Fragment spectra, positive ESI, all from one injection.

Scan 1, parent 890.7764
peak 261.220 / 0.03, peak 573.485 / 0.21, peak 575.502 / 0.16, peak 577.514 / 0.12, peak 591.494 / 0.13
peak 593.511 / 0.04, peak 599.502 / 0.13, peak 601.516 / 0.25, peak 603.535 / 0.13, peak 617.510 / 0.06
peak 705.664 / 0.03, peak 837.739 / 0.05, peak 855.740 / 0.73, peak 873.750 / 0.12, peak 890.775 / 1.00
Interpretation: Precursor loses NH3 to 873.750, H2O + NH3 to 855.740. Formula: undetermined. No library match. Retention 557 s.

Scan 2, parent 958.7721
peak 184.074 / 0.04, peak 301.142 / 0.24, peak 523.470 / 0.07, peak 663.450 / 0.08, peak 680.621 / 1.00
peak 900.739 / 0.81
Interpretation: Best ion formula, uncertain: C56H105NNaO9+. Another ion of the same compound would help confirm this. Confidence 0.59. Retention 557 s.
Peak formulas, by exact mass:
- 184.074 C10H11NNaO+
- 301.142 C16H22NaO4+

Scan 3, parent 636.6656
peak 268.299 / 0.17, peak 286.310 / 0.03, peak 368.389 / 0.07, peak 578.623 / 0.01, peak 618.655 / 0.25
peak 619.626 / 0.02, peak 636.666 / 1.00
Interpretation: Tentatively N-[(2S,3R)-3-hydroxyoctadecan-2-yl]tetracosanamide, CCCCCCCCCCCCCCCCCCCCCCCC(=O)NC(C)C(O)CCCCCCCCCCCCCCC or a related isomer (C42H85NO2, [M+H]+). Confidence 0.53. Retention 560 s.
Chance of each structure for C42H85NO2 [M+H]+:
- N-[(2S,3R)-3-hydroxyoctadecan-2-yl]tetracosanamide, CCCCCCCCCCCCCCCCCCCCCCCC(=O)NC(C)C(O)CCCCCCCCCCCCCCC (53%)
- N-(1-hydroxyoctadecan-2-yl)tetracosanamide, CCCCCCCCCCCCCCCCCCCCCCCC(=O)NC(CO)CCCCCCCCCCCCCCCC (5%)
- something else (42%)
Peak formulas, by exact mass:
- 268.299 C18H38N+
- 286.310 C18H40NO+
- 368.389 C24H50NO+
- 578.623 C39H80NO+ loss of C3H6O
- 618.655 C42H84NO+ loss of H2O
- 636.666 C42H86NO2+ (precursor)

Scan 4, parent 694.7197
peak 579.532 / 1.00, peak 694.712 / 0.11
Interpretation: Likely inorganic or metal-containing ion. A better scan would help confirm this. Confidence 0.75. Retention 561 s.

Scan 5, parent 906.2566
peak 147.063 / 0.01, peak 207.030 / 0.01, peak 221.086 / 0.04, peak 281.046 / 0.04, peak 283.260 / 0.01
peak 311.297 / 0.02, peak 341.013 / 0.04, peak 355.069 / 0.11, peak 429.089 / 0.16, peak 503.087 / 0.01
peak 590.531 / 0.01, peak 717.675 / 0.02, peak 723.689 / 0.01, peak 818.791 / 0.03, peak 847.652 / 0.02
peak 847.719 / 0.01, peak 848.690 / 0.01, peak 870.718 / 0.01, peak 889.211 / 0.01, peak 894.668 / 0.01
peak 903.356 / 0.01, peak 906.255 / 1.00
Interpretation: Likely siloxane background ion. Confidence 0.95. Retention 562 s.

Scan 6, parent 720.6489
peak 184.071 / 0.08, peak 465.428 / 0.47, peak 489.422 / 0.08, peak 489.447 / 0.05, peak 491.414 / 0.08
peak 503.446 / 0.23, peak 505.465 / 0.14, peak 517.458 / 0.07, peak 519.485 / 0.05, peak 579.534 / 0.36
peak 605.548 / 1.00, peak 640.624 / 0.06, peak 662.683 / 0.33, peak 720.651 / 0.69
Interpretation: Best ion formula, uncertain: C45H86NO5+. Confidence 0.67. Retention 564 s.
Peak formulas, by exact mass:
- 465.428 C30H57O3+
- 503.446 C33H59O3+
- 505.465 C33H61O3+
- 579.534 C37H71O4+
- 605.548 C39H73O4+
- 640.624 C40H82NO4+ loss of C5H4O
- 720.651 C45H86NO5+ (precursor)

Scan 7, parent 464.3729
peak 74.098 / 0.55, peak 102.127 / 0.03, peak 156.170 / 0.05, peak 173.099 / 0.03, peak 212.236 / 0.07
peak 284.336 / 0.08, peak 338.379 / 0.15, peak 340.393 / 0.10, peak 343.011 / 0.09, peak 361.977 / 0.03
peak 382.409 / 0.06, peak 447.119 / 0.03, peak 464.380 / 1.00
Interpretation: The ion is C28H50NO4+. A better scan would help confirm this. Retention 566 s.

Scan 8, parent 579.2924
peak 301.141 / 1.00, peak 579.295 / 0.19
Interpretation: The ion is C32H44NaO8+. A better scan would help confirm this. Confidence 0.92. Retention 569 s.
Peak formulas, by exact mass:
- 301.141 C16H22NaO4+
- 579.295 C32H44NaO8+ (precursor)

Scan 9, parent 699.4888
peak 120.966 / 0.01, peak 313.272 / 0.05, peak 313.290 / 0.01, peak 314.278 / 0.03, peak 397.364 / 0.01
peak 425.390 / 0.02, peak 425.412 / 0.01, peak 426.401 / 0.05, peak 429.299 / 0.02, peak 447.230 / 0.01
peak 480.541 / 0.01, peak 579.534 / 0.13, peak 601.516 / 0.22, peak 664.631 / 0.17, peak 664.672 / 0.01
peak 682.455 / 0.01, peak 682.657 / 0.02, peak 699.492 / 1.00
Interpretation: Best ion formula, uncertain: C37H73NaO8P+. A better scan would help confirm this. Confidence 0.69. Retention 574 s.
Peak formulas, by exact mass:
- 313.272 C19H37O3+
- 313.290 C23H37+
- 429.299 C20H46O7P+
- 579.534 C35H72NaO4+
- 601.516 C37H70NaO4+ loss of H3PO4
- 699.492 C37H73NaO8P+ (precursor)

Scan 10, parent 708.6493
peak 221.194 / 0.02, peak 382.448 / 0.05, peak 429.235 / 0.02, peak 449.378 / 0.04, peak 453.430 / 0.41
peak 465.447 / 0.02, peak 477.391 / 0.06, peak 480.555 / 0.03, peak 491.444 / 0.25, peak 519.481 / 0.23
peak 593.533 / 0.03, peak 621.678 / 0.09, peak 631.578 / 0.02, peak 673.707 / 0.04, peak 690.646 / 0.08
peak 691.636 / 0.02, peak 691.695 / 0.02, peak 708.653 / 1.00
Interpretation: Best ion formula, uncertain: C44H86NO5+. A better scan would help confirm this. Confidence 0.74. Retention 574 s.
Peak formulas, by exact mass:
- 453.430 C29H57O3+
- 491.444 C32H59O3+
- 519.481 C34H63O3+
- 708.653 C44H86NO5+ (precursor)

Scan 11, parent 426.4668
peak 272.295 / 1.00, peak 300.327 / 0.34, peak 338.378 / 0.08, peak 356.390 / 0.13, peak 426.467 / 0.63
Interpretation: C28H60NO+; most likely C28H59NO as [M+H]+. No structure assigned. Confidence 0.71. Retention 576 s.
Peak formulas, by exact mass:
- 272.295 C17H38NO+
- 300.327 C19H42NO+
- 338.378 C23H48N+ loss of C5H12O
- 356.390 C23H50NO+ loss of C5H10
- 426.467 C28H60NO+ (precursor)

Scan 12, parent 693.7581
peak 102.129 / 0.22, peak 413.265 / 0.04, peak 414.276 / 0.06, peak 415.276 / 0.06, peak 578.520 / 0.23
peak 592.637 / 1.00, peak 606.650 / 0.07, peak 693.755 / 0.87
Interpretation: Likely inorganic or metal-containing ion. A better scan would help confirm this. Confidence 0.78. Retention 579 s.

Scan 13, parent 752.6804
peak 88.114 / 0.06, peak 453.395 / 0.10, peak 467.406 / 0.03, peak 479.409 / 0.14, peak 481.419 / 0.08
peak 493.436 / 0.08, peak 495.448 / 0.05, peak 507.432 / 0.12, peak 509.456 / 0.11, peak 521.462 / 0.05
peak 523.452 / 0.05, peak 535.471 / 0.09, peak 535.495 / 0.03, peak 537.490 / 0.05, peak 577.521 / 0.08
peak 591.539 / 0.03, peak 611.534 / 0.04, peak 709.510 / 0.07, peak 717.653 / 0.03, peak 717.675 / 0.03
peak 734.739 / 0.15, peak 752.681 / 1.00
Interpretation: Best ion formula, uncertain: C46H90NO6+. A better scan would help confirm this. Retention 582 s.

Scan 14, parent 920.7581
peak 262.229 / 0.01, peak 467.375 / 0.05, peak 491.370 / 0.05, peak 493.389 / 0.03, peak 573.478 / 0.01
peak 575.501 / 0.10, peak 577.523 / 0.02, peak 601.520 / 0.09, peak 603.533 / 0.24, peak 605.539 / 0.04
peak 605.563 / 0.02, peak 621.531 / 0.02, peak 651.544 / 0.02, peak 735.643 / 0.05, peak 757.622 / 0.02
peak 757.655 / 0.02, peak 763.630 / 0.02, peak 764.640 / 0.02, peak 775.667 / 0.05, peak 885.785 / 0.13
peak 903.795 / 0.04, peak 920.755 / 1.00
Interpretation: Best ion formula, uncertain: C59H100NO6+. The selected precursor is its M+2 isotope peak. Confidence 0.74. Retention 582 s.

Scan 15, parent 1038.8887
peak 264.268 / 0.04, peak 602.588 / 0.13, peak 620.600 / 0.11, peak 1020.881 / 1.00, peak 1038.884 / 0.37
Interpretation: C62H120NO10+; most likely C62H119NO10 as [M+H]+. No structure assigned. Likely class: Sphingolipids. Confidence 0.98. Retention 583 s.
Chance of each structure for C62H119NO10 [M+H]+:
- CCCCCCCCCCCCCC=CC(O)C(COC1OC(CO)C(O)C(O)C1OC(=O)CCCCCCCCCCCCCCC)NC(=O)C(O)CCCCCCCCCCCCCCCCCCCC (30%)
- CCCCCCCCCCCC=CC(O)C(COC1OC(CO)C(O)C(O)C1OC(=O)CCCCCCCCCCCCCCC)NC(=O)C(O)CCCCCCCCCCCCCCCCCCCCCC (6%)
- something else (64%)
Peak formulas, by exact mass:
- 264.268 C18H34N+
- 602.588 C40H76NO2+
- 620.600 C40H78NO3+
- 1020.881 C62H118NO9+ loss of H2O
- 1038.884 C62H120NO10+ (precursor)

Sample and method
Species: Mus musculus
Material: dorsal root ganglia
Strain: C57BL/6
Treatment: high-fat diet plus streptozotocin
Time: 24 weeks of age
Study: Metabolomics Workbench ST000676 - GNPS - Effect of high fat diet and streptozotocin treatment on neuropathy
